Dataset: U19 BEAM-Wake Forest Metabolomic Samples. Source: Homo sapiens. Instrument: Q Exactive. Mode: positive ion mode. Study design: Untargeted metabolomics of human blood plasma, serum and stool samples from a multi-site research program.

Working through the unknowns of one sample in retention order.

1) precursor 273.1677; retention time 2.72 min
85.029:1000 "C4H5O2+",273.168:824 "C12H26NaO5+ precursor",213.113:136,111.081:106 "C7H11O+",86.032:91,60.081:74,129.091:63 "C7H13O2+",83.086:41 "C6H11+"
Call: [M+Na]+ of C12H26O5; best candidate, uncertain: Tetrapropylene glycol, CC(O)COC(C)COC(C)COC(C)CO. Another ion of the same compound would help confirm this. Confidence 0.53.

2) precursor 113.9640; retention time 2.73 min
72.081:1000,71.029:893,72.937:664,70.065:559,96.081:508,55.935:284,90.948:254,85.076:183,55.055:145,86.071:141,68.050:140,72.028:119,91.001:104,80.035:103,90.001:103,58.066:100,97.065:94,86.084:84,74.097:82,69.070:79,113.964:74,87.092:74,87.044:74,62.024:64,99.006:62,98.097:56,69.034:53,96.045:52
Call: Reads as iron adduct ion (FeC2H4NO+). This scan alone may not settle the call. Confidence 0.95.

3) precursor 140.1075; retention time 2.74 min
140.107:1000 "C8H14NO+ precursor",113.964:104,95.086:101 "C7H11+ (CH3NO lost)",112.076:91 "C6H10NO+ (C2H4 lost)",122.097:88 "C8H12N+ (H2O lost)",123.081:81 "C8H11O+ (NH3 lost)",116.972:79,111.068:49,72.937:32,74.097:27 "C4H12N+ (C4H2O lost)",98.097:22 "C6H12N+ (C2H2O lost)",70.065:22 "C4H8N+ (C4H6O lost)",85.029:19,116.966:18,118.968:18,56.943:17,98.961:17,84.045:16 "C4H6NO+ (C4H8 lost)",131.975:16,96.081:16 "C6H10N+ (C2H4O lost)",90.948:14,55.055:13 "C4H7+ (C4H7NO lost)",72.081:13 "C4H10N+ (C4H4O lost)",97.076:11,111.969:11,67.055:11 "C5H7+ (C3H7NO lost)",56.050:11 "C3H6N+ (C5H8O lost)",105.070:10 "C8H9+ (H2O + NH3 lost)"
Call: Tentative composition C8H14NO+. Confidence 0.64.

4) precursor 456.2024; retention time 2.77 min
262.159:1000 "C19H20N+",231.117:444 "C18H15+",216.094:224 "C17H12+•",263.163:200,191.086:182 "C15H11+",70.065:104 "C4H8N+",276.175:96 "C20H22N+",280.170:94 "C19H22NO+",232.120:90,205.101:56 "C16H13+",217.097:40
Call: Tentatively CNCCC=C1c2ccccc2CC(OC2OC(C(=O)O)C(O)C(O)C2O)c2ccccc21 or a related isomer (C25H29NO7, [M+H]+). Confidence 0.68.
Ranked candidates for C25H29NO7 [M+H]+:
- CNCCC=C1c2ccccc2CC(OC2OC(C(=O)O)C(O)C(O)C2O)c2ccccc21 (0.68)
- CN(CCC=C1c2ccccc2CC(O)c2ccccc21)C1OC(C(=O)O)C(O)C(O)C1O (0.14)
- something else (0.18)

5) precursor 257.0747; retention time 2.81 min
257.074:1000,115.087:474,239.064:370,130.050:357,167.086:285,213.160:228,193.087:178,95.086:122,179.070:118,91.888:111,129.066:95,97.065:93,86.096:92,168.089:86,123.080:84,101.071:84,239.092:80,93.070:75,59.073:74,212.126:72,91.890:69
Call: Tentative composition C14H13N2OS+. This scan alone may not settle the call.

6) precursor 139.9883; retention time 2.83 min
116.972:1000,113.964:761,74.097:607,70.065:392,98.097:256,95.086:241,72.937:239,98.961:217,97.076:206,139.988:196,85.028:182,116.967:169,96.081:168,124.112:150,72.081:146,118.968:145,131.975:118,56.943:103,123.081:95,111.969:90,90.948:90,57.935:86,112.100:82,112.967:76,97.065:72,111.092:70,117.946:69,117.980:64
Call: Reads as inorganic or metal-containing ion. Confidence 0.80.

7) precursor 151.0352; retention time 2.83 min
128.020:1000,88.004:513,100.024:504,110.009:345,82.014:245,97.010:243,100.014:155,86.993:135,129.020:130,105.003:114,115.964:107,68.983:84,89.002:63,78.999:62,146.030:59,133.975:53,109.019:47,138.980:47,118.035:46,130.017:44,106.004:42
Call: Reads as magnesium adduct ion (MgC5H7N2O2+). This scan alone may not settle the call. Confidence 0.77.

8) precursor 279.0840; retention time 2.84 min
279.084:1000 "C12H16NaO6+ precursor",261.073:587 "C12H14NaO5+ (H2O lost)",262.077:78,204.044:66,124.087:29
Call: Tentative composition C12H16NaO6+. Confidence 0.77.

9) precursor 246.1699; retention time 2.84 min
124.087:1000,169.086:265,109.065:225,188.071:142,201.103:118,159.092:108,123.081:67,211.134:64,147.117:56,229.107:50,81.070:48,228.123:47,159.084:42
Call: The ion is C12H24NO4+. This scan alone may not settle the call.

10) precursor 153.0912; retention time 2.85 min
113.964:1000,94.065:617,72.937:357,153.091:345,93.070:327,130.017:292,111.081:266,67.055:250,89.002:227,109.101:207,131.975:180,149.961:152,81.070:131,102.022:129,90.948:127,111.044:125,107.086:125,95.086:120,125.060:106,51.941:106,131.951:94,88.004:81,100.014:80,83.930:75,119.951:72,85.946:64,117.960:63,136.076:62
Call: C9H13O2+; most likely C9H12O2 as [M+H]+. No structure assigned. Much of the strong signal is not assigned to this ion.

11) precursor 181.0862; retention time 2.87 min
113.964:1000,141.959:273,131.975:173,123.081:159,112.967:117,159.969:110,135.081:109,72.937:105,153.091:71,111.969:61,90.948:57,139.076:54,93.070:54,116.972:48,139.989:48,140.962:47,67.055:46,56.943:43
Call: Tentative composition C10H13O3+. Much of the strong signal is not assigned to this ion.

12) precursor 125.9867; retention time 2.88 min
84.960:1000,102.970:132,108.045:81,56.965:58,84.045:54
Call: Reads as calcium adduct ion (CaC3H4NO2+). Confidence 0.65.

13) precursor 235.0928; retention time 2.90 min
102.055:1000 "C4H8NO2+",160.061:386 "C6H10NO4+ (C2H5NO2 lost)",235.093:314 "C8H15N2O6+ precursor",132.066:298 "C5H10NO3+",56.050:229 "C3H6N+",189.087:205 "C7H13N2O4+ (CH2O2 lost)",217.082:145 "C8H13N2O5+ (H2O lost)",101.060:56 "C5H9O2+",213.923:46,86.060:41 "C4H8NO+"
Call: Likely Ethylenediaminetriacetic acid, O=C(O)CNCCN(CC(=O)O)CC(=O)O (C8H14N2O6, [M+H]+). Likely class: Carboxylic acids and derivatives. Confidence 0.71.
Ranked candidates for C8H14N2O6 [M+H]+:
- Ethylenediaminetriacetic acid, O=C(O)CNCCN(CC(=O)O)CC(=O)O (0.71)
- something else (0.29)

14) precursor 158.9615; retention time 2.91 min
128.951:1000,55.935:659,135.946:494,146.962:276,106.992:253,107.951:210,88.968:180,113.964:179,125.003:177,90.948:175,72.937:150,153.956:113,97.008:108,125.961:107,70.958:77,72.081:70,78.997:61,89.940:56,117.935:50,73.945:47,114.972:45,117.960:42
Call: Reads as inorganic or metal-containing ion. Confidence 0.80.

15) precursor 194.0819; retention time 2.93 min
148.076:1000 "C9H10NO+ (CH2O2 lost)",94.065:541 "C6H8N+",176.071:295 "C10H10NO2+ (H2O lost)",131.951:222,135.044:216 "C8H7O2+ (C2H5NO lost)",138.067:170,149.962:160,130.065:156 "C9H8N+ (CH2O2 + H2O lost)",125.965:151,149.079:114,126.972:108,172.978:107,176.972:101,101.024:100 "C4H5O3+ (C6H7N lost)",103.039:100 "C4H7O3+ (C6H5N lost)",58.066:92 "C3H8N+",83.930:88,113.964:87,113.941:86,130.017:85,85.945:83,154.967:68,89.060:64 "C4H9O2+",121.102:58,95.069:53,140.952:51,102.948:47,117.935:46
Call: Tentative composition C10H12NO3+. This scan alone may not settle the call. Confidence 0.81.

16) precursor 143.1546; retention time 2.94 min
114.115:1000,100.112:519 "C6H14N+ (C2H5N lost)",99.044:433,84.960:329,120.024:264,72.081:185 "C4H10N+ (C4H9N lost)",79.018:182,143.155:152 "C8H19N2+ precursor",116.972:126,127.039:106,85.029:105,71.049:103,85.076:98 "C4H9N2+ (C4H10 lost)",122.019:94,98.097:86 "C6H12N+ (C2H7N lost)",88.023:66,102.013:62,70.013:62,98.060:56,115.119:56,97.008:53,55.055:46 "C4H7+ (C4H12N2 lost)",117.980:43
Call: C8H19N2+; most likely C8H18N2 as [M+H]+. No structure assigned. Confidence 0.85.

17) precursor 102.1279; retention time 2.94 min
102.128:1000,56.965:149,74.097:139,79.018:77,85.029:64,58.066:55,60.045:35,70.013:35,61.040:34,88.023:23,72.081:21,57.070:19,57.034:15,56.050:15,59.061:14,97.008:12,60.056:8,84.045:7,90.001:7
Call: C6H16N+; most likely C6H15N as [M+H]+. No structure assigned.

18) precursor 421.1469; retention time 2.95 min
421.147:1000 "C19H26NaO9+ precursor",245.115:719 "C13H18NaO3+",299.139:568,300.142:242,89.060:143 "C4H9O2+",246.118:68,133.086:65 "C6H13O3+",73.029:48 "C3H5O2+",229.050:41 "C13H9O4+",91.890:40,403.137:33 "C19H24NaO8+ (H2O lost)",102.068:33,91.887:31,107.959:31,301.148:30
Call: Tentative composition C19H26NaO9+. This scan alone may not settle the call. Confidence 0.74.

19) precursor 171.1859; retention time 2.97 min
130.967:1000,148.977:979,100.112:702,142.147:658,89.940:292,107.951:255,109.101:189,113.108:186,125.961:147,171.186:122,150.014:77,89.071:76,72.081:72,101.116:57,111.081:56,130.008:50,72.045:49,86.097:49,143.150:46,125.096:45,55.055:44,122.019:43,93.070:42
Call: The ion is C10H23N2+. This scan alone may not settle the call. Much of the strong signal is not assigned to this ion.
